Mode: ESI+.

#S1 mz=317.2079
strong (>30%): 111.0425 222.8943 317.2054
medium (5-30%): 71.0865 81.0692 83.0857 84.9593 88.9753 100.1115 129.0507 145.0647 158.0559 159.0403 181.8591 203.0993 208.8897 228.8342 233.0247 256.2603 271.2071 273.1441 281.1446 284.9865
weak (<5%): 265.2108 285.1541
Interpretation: Low-mass fragments fit 100.1115 C6H14N+, 83.0857 C6H11+, 81.0692 C6H9+.

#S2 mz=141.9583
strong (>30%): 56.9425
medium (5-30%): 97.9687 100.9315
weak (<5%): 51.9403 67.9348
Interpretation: Likely inorganic or metal-containing ion.

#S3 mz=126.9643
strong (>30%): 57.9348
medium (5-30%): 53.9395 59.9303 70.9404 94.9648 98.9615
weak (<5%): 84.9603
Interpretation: Likely inorganic or metal-containing ion.

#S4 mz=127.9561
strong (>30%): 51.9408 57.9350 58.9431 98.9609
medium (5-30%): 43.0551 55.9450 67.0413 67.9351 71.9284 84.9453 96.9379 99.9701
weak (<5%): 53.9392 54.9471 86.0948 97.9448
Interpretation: Likely inorganic or metal-containing ion.

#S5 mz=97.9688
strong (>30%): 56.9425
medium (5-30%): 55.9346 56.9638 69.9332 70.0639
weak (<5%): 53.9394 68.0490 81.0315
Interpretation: Likely inorganic or metal-containing ion.

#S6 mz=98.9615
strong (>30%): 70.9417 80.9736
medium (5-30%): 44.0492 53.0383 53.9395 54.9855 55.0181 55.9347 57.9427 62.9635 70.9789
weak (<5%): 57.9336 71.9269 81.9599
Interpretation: Likely inorganic or metal-containing ion.

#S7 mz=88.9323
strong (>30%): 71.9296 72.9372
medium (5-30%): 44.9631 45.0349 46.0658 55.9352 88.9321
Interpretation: Likely inorganic or metal-containing ion.

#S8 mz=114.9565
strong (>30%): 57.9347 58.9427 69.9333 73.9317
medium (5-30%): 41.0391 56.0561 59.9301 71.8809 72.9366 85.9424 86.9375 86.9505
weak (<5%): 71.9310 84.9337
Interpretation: Likely inorganic or metal-containing ion.

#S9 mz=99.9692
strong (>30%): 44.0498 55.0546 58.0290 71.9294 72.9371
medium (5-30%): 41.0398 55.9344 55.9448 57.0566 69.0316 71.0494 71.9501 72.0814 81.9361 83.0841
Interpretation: No confident match or formula.

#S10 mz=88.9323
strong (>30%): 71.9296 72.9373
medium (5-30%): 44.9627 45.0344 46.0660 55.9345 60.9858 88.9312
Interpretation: Likely inorganic or metal-containing ion.

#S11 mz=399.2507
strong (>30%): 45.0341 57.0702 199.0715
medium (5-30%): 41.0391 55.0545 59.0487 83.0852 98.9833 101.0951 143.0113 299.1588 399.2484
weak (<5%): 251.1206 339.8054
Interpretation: Likely Tri(butoxyethyl)phosphate, CCCCOCCOP(=O)(OCCOCCCC)OCCOCCCC (C18H39O7P, [M+H]+). Class: Organic phosphoric acids and derivatives.
Ranked candidates for C18H39O7P [M+H]+: Tri(butoxyethyl)phosphate, CCCCOCCOP(=O)(OCCOCCCC)OCCOCCCC (0.85) | tris[2-(2-methylpropoxy)ethyl] phosphate, CC(C)COCCOP(=O)(OCCOCC(C)C)OCCOCC(C)C (0.05) | something else (0.10)

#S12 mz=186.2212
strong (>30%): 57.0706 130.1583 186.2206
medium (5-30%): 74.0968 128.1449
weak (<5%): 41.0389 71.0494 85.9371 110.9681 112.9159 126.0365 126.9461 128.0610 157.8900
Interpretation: Mass differences fit C4H8 to 130.1583. Best ion formula, uncertain: C12H28N+. This spectrum alone may not be enough to confirm it.

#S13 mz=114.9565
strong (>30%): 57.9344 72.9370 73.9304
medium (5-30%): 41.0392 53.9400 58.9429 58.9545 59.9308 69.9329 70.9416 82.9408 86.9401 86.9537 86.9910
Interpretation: Likely inorganic or metal-containing ion.

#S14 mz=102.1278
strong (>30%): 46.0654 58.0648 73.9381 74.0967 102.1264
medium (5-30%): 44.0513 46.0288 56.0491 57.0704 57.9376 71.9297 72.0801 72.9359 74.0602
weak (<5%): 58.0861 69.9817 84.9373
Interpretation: Mass differences fit C2H4 to 74.0967, C2H7N to 57.0704, C4H8 to 46.0654. Peaks explained: 74.0967 C4H12N+, 58.0648 C3H8N+, 57.0704 C4H9+, 46.0654 C2H8N+. Ion formula C6H16N+; adduct and structure open.

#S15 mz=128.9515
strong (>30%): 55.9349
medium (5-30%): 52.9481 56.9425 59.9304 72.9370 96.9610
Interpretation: Likely inorganic or metal-containing ion.

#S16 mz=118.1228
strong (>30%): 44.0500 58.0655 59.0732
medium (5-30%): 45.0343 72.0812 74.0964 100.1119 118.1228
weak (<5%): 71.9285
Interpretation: Mass differences fit H2O to 100.1119, C2H6O to 72.0812. Likely N,N-Diethylethanolamine, CCN(CC)CCO (C6H15NO, [M+H]+). Class: Organonitrogen compounds.
Ranked candidates for C6H15NO [M+H]+: N,N-Diethylethanolamine, CCN(CC)CCO (0.80) | something else (0.20)

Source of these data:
Source: Homo sapiens
MS platform: 6545 Q-TOF LC/MS
Study: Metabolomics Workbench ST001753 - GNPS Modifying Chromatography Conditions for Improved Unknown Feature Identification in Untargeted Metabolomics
